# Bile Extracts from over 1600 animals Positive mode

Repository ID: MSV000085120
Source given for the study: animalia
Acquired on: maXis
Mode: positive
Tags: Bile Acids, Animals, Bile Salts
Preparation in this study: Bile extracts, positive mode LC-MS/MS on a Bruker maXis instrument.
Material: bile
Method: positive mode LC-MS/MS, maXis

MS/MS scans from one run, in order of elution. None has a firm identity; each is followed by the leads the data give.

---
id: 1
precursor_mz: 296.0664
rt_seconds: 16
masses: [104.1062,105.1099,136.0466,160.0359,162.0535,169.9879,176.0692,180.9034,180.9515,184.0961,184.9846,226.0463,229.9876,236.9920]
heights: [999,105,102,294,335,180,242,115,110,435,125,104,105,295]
assignment: ["C5H14NO+ choline",null,null,null,null,null,null,null,null,null,null,null,null,"C5H11KO6P+ from *CCOP(=O)([O-])OCC(O)CO"]
Result: [M+K]+ of C8H20NO6P, probably Glycero-3-phosphocholine, C[N+](C)(C)CCOP(=O)([O-])OCC(O)CO. Likely class: Glycerophospholipids. A better scan would help confirm this. Estimated probability 0.83.
Structure candidates for C8H20NO6P [M+K]+, most likely first: Glycero-3-phosphocholine, C[N+](C)(C)CCOP(=O)([O-])OCC(O)CO (0.83); none of these (0.17)

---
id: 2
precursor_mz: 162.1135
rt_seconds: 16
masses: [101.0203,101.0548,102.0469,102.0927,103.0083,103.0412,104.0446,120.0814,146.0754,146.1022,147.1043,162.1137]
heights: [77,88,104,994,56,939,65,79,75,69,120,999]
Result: Ion formula C7H16NO3+; adduct and structure open. A better scan would help confirm this.

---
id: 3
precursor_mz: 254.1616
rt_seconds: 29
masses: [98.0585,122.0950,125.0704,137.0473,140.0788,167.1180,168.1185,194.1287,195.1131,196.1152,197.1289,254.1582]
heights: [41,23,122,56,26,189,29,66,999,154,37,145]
assignment: [null,null,"C6H9N2O+",null,null,"C9H15N2O+ loss of C2H5N3O",null,"C10H16N3O+ loss of CH4N2O","C10H15N2O2+ loss of CH5N3",null,null,"C11H20N5O2+ (precursor)"]
Result: [M+H]+ of C11H19N5O2; a weak lead is Verpacamide A, NC(N)=NCCCC1NC(=O)C2CCCN2C1=O or something close to it. Likely class: Carboxylic acids and derivatives. Estimated probability 0.66.
Structure candidates for C11H19N5O2 [M+H]+, most likely first: Verpacamide A, NC(N)=NCCCC1NC(=O)C2CCCN2C1=O (0.66); none of these (0.34)

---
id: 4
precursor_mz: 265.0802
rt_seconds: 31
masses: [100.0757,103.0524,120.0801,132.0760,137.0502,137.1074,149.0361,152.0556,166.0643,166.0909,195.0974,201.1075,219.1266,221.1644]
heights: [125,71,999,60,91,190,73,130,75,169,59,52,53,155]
assignment: ["C5H10NO+",null,"C8H10N+",null,null,"C8H13N2+","C7H5N2O2+","C4H10NO5+",null,null,null,null,null,null]
Result: Best ion formula, uncertain: C10H14N2NaO5+. This ion alone may not settle the call. Estimated probability 0.81.

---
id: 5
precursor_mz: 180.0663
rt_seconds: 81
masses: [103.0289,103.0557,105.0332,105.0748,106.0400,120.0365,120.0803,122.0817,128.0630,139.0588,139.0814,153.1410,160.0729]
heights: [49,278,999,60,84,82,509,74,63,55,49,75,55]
assignment: [null,"C8H7+ loss of CH3NO3","C7H5O+ benzoyl",null,null,null,null,null,null,null,null,null,null]
Result: [M+H]+ of C9H9NO3, probably Hippuric acid, O=C(O)CNC(=O)c1ccccc1. Likely class: Benzene and substituted derivatives. Estimated probability 0.71.
Structure candidates for C9H9NO3 [M+H]+, most likely first: Hippuric acid, O=C(O)CNC(=O)c1ccccc1 (0.71); none of these (0.29)

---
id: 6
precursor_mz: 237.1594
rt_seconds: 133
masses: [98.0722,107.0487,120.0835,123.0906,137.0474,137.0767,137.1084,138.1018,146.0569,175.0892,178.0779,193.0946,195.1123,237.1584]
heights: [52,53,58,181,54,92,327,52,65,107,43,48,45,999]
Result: Neutral losses: C3H6 to 195.1123. By mass alone: 137.1084 C8H13N2+.

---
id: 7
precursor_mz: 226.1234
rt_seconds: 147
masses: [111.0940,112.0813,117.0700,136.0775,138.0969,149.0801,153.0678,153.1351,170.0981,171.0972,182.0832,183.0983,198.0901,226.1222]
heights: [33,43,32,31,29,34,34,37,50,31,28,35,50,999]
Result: Best ion formula, uncertain: C15H16NO+. A better scan would help confirm this.

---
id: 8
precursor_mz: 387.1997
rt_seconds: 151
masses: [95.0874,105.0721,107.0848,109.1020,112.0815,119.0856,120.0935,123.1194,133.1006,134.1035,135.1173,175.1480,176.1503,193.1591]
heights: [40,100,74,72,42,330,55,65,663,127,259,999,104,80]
assignment: [null,null,"C8H11+","C8H13+",null,"C9H11+",null,null,"C10H13+",null,"C10H15+","C13H19+",null,"C13H21O+"]
Result: Likely formula C19H30O8 ([M+H]+, ion C19H31O8+). Estimated probability 0.80.

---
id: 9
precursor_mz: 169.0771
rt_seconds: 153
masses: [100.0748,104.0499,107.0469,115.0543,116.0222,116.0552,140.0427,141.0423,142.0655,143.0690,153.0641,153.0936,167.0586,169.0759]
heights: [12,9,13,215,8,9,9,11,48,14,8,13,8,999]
assignment: [null,"C7H6N+ loss of C4H3N",null,"C9H7+ loss of C2H2N2",null,null,null,null,"C10H8N+ loss of HCN",null,null,null,null,"C11H9N2+ (precursor)"]
Result: [M+H]+ of C11H8N2; best candidate, uncertain: Norharman, c1ccc2c(c1)[nH]c1cnccc12. Likely class: Indoles and derivatives. A better scan would help confirm this. Estimated probability 0.58.
Structure candidates for C11H8N2 [M+H]+, most likely first: Norharman, c1ccc2c(c1)[nH]c1cnccc12 (0.58); Carboline, c1ccc2c(c1)[nH]c1ncccc12 (0.04); none of these (0.38)

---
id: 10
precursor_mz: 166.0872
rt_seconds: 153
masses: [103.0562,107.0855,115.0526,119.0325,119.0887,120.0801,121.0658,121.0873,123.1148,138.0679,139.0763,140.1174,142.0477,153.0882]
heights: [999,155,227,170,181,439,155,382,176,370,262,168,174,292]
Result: Likely formula C9H11NO2 ([M+H]+, ion C9H12NO2+). Some main peaks are unassigned, so the spectrum may be mixed.

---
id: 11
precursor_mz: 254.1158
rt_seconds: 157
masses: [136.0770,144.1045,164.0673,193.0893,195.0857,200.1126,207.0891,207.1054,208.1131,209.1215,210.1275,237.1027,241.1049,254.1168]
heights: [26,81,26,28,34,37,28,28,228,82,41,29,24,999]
assignment: ["C8H10NO+",null,null,null,null,null,null,null,"C15H14N+ loss of CH2O2",null,null,null,null,"C16H16NO2+ (precursor)"]
Result: Likely formula C16H15NO2 ([M+H]+, ion C16H16NO2+). A better scan would help confirm this. Estimated probability 0.79.

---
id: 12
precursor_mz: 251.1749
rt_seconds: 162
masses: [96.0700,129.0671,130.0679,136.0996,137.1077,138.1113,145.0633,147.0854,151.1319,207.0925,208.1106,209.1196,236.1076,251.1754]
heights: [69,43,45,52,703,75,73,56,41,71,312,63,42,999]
assignment: [null,"C5H9N2O2+",null,null,"C8H13N2+",null,null,null,null,null,null,null,null,"C14H23N2O2+ (precursor)"]
Result: Best ion formula, uncertain: C14H23N2O2+. A better scan would help confirm this. Estimated probability 0.82.

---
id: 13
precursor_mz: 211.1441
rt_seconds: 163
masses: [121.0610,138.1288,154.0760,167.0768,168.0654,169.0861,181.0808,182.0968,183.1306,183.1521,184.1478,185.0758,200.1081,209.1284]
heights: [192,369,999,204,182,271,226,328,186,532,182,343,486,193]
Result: Best ion formula, uncertain: C11H19N2O2+.

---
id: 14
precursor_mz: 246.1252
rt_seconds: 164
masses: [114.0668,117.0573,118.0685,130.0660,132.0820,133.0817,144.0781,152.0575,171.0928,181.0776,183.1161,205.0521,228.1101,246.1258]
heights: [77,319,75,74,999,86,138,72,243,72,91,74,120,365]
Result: Ranked ion formulas (unconfirmed): C13H16N3O2+, score 0.13. Neutral losses: C2H5NO2 to 171.0928.

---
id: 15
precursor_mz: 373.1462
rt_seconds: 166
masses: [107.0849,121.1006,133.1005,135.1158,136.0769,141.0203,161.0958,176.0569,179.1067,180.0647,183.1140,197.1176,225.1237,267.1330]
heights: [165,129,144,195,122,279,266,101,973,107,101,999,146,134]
assignment: ["C8H11+","C9H13+","C10H13+","C10H15+",null,null,"C11H13O+",null,"C11H15O2+",null,null,"C11H17O3+",null,null]
Result: Best ion formula, uncertain: C17H25O9+. A better scan would help confirm this. Estimated probability 0.80.

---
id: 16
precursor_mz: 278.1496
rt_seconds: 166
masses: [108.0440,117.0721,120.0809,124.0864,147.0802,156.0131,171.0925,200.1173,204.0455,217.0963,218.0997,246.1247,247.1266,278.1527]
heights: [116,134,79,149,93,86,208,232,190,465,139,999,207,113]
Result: Ranked ion formulas (unconfirmed): C14H20N3O3+, score 0.29; C12H25NO4P+, score 0.24. Neutral losses: CH4O to 246.1247.

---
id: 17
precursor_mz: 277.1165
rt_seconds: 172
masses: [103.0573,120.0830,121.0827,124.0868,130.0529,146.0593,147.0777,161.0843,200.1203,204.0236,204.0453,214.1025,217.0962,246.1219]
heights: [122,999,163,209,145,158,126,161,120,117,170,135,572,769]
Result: Best ion formula, uncertain: C14H17N2O4+. A better scan would help confirm this. Some main peaks are unassigned, so the spectrum may be mixed.

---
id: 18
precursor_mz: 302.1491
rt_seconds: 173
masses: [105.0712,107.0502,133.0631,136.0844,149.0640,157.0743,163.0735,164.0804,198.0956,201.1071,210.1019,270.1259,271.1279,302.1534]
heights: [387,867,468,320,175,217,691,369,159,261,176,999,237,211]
assignment: ["C8H9+","C7H7O+",null,null,null,"C10H9N2+",null,"C8H10N3O+",null,null,"C13H12N3+ loss of C3H8O3","C15H16N3O2+ loss of CH4O",null,null]
Result: Best ion formula, uncertain: C16H20N3O3+. Estimated probability 0.66.

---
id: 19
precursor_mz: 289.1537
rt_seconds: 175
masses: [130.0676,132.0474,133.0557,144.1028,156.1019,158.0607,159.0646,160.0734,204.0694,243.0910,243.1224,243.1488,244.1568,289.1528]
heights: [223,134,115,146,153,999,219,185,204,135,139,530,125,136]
assignment: [null,null,null,"C7H14NO2+","C8H14NO2+","C10H8NO+",null,null,null,null,null,"C15H19N2O+ loss of CH2O2",null,"C16H21N2O3+ (precursor)"]
Result: Best ion formula, uncertain: C16H21N2O3+. Estimated probability 0.66.

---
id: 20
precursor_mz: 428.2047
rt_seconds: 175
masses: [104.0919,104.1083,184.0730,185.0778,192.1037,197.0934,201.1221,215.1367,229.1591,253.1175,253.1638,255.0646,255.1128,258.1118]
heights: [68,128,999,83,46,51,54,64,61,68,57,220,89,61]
assignment: [null,"C5H14NO+","C5H15NO4P+",null,"C11H14NO2+",null,null,null,"C16H21O+","C10H22O5P+","C11H25O6+","C8H16O7P+",null,"C8H21NO6P+"]
Result: Likely the lipid LPC 9:1;O2 (C17H34NO9P, [M+H]+). A better scan would help confirm this. Estimated probability 0.70.

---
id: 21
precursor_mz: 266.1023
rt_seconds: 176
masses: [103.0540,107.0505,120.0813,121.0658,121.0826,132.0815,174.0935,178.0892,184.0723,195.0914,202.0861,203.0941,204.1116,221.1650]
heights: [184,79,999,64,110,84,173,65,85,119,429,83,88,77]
assignment: ["C8H7+","C7H7O+","C8H10N+","C8H9O+",null,"C9H10N+",null,null,null,null,"C12H12NO2+ loss of CH2O2 + H2O",null,null,null]
Result: [M+H]+ of C13H15NO5; best candidate, uncertain: N-succinyl-phenylalanine, O=C(O)CCC(=O)NC(Cc1ccccc1)C(=O)O. Likely class: Carboxylic acids and derivatives. Estimated probability 0.65.
Structure candidates for C13H15NO5 [M+H]+, most likely first: N-succinyl-phenylalanine, O=C(O)CCC(=O)NC(Cc1ccccc1)C(=O)O (0.65); none of these (0.35)

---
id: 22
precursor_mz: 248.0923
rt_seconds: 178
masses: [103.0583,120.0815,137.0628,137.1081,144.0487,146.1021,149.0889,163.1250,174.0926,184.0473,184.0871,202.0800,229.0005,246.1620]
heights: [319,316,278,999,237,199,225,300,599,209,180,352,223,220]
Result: Best ion formula, uncertain: C13H14NO4+. A better scan would help confirm this. Some main peaks are unassigned, so the spectrum may be mixed.

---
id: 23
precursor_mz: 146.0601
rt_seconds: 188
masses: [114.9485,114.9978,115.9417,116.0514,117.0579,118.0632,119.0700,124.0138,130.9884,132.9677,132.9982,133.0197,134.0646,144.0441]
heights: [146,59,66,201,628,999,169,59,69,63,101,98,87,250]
assignment: [null,null,null,null,null,"C8H8N+ loss of CO",null,null,null,null,null,null,null,null]
Result: Ion formula C9H8NO+; adduct and structure open. A better scan would help confirm this. Estimated probability 0.98.

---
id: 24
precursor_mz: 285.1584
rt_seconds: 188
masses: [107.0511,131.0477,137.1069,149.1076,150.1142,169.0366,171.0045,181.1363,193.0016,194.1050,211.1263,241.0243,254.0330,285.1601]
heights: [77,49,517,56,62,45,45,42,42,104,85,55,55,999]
assignment: [null,"C9H7O+","C8H13N2+","C9H13N2+",null,null,null,null,null,null,null,null,null,"C17H21N2O2+ (precursor)"]
Result: Best ion formula, uncertain: C17H21N2O2+. Estimated probability 0.66.
Structure candidates for C17H20N2O2 [M+H]+, most likely first: tropicamide, CCN(Cc1ccncc1)C(=O)C(CO)c1ccccc1 (0.28); none of these (0.72)

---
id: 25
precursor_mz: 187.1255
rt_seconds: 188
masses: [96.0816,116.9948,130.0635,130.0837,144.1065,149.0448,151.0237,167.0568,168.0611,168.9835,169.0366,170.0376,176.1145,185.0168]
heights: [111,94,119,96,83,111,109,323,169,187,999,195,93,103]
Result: By mass alone: 96.0816 C6H10N+.

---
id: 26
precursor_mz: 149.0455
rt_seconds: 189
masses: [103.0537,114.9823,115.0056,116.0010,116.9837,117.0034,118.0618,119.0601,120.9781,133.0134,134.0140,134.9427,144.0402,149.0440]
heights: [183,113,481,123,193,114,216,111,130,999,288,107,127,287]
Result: Best ion formula, uncertain: C5H9O5+. A better scan would help confirm this. Some main peaks are unassigned, so the spectrum may be mixed.

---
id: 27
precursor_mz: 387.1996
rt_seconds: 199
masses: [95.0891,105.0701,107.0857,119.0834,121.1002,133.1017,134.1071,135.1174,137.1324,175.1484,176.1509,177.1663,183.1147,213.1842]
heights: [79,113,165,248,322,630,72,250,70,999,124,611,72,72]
assignment: [null,"C8H9+","C8H11+","C9H11+","C9H13+","C10H13+",null,"C10H15+","C10H17+","C13H19+",null,null,"C14H15+","C13H25O2+"]
Result: Likely formula C19H30O8 ([M+H]+, ion C19H31O8+). Estimated probability 0.76.

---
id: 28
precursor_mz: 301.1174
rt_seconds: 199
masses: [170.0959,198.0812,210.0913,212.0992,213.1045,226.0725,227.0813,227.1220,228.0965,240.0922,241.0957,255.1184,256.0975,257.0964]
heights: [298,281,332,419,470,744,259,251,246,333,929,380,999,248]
assignment: ["C12H12N+",null,"C14H12NO+ loss of C2H5NO3",null,null,null,"C13H11N2O2+ loss of C3H6O2",null,null,null,"C14H13N2O2+ loss of C2H4O2",null,"C15H14NO3+ loss of CH3NO",null]
Result: Best ion formula, uncertain: C16H17N2O4+. A better scan would help confirm this. Estimated probability 0.79.

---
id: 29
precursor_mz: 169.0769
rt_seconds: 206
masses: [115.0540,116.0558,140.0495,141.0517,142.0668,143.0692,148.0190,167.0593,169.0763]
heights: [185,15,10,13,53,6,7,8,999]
assignment: ["C9H7+ loss of C2H2N2",null,"C10H6N+ loss of CH3N",null,null,null,null,null,"C11H9N2+ (precursor)"]
Result: [M+H]+ of C11H8N2; best candidate, uncertain: Norharman, c1ccc2c(c1)[nH]c1cnccc12. A better scan would help confirm this. Estimated probability 0.58.
Structure candidates for C11H8N2 [M+H]+, most likely first: Norharman, c1ccc2c(c1)[nH]c1cnccc12 (0.58); Carboline, c1ccc2c(c1)[nH]c1ncccc12 (0.04); none of these (0.38)
